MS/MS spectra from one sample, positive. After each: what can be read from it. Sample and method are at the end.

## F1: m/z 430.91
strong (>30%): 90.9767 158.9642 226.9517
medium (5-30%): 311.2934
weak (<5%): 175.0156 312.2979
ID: Likely inorganic or metal-containing ion. It comes off at 10.7 min.

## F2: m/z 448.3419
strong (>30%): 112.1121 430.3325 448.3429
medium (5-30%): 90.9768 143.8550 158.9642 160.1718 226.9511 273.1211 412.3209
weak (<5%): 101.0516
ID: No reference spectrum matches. Formula: undetermined. Small ions: 112.1121 C7H14N+. It comes off at 10.3 min.

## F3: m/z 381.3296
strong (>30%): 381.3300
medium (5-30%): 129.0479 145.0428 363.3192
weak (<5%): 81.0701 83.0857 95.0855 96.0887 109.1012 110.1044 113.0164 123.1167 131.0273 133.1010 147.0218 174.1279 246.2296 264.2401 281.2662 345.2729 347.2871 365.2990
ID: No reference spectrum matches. Formula: undetermined. Small ions: 174.1279 C12H16N+, 109.1012 C8H13+, 95.0855 C7H11+, 83.0857 C6H11+, 81.0701 C6H9+. It comes off at 10.4 min.

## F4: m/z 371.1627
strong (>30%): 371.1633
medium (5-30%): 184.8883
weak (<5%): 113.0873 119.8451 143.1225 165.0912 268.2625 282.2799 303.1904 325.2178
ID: Likely siloxane background ion. This scan alone may not settle the call. It comes off at 10.6 min.

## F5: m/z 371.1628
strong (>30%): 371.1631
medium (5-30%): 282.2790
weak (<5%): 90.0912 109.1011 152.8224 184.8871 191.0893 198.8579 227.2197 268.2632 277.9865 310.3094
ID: Likely siloxane background ion. This scan alone may not settle the call. It comes off at 10.4 min.

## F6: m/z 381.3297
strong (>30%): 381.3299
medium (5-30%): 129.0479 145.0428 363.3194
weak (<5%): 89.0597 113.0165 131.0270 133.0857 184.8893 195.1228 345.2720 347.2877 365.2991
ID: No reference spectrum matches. Formula: undetermined. Small ions: 89.0597 C4H9O2+. It comes off at 10.8 min.

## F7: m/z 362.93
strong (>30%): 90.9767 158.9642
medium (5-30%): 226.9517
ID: Probably not a sample metabolite as such: salt cluster ion, C2H9O10SNa6+. It comes off at 10.8 min.

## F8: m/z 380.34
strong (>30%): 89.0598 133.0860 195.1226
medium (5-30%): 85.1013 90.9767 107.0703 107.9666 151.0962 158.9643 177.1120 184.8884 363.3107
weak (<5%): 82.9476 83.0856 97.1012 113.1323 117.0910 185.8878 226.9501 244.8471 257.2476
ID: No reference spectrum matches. Formula: undetermined. Small ions: 133.0860 C6H13O3+, 107.0703 C4H11O3+, 89.0598 C4H9O2+, 85.1013 C6H13+. Possible markers: 133.0860 (polyethylene glycol unit), 89.0598 (polyethylene glycol unit). It comes off at 10.8 min.

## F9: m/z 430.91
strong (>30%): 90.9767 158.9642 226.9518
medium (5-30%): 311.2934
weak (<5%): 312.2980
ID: Likely inorganic or metal-containing ion. It comes off at 10.6 min.

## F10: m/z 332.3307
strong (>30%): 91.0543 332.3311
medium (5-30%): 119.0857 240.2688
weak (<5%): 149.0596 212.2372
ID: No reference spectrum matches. Formula: undetermined. Small ions: 119.0857 C9H11+, 91.0543 C7H7+. Possible markers: 91.0543 (benzyl or tropylium). It comes off at 10.5 min.

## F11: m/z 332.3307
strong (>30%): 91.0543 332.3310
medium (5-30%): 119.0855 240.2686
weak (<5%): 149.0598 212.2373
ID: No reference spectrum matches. Formula: undetermined. Small ions: 119.0855 C9H11+, 91.0543 C7H7+. Possible markers: 91.0543 (benzyl or tropylium). It comes off at 10.3 min.

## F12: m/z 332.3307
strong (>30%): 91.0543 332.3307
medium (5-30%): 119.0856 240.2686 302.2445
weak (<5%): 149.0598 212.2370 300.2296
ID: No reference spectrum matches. Formula: undetermined. Small ions: 119.0856 C9H11+, 91.0543 C7H7+. Possible markers: 91.0543 (benzyl or tropylium). It comes off at 10.7 min.

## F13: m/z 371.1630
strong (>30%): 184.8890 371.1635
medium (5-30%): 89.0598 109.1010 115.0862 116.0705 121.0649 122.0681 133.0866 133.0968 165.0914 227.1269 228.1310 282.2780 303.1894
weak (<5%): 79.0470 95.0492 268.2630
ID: Likely siloxane background ion. This scan alone may not settle the call. It comes off at 10.8 min.

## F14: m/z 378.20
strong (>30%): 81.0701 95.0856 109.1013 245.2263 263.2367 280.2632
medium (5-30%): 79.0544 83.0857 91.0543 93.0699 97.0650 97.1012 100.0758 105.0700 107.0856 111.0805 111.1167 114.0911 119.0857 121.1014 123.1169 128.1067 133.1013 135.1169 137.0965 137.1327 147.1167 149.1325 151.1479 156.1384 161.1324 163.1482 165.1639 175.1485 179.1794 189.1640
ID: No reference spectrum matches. Formula: undetermined. Small ions: 133.1013 C10H13+, 123.1169 C9H15+, 121.1014 C9H13+, 109.1013 C8H13+, 97.1012 C7H13+, 95.0856 C7H11+, 83.0857 C6H11+, 81.0701 C6H9+. It comes off at 10.4 min.

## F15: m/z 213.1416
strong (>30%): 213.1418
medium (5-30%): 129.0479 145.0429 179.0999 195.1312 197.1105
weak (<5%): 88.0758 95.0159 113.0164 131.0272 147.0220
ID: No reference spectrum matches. Formula: undetermined. It comes off at 10.7 min.

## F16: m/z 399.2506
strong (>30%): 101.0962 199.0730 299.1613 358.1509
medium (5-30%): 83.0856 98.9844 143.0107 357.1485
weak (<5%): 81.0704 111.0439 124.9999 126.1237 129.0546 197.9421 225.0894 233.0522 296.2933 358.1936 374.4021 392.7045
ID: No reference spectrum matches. Formula: undetermined. Small ions: 101.0962 C6H13O+, 83.0856 C6H11+. It comes off at 10.7 min.

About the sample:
Source given for the study: environmental samples
Mass spectrometer: Q Exactive
Sample metadata: setting: coral reef; material: coral reef seawater dissolved organic matter; extract: PPL solid phase extraction
Study: Coral Reef DOM - HRAMP
Accession: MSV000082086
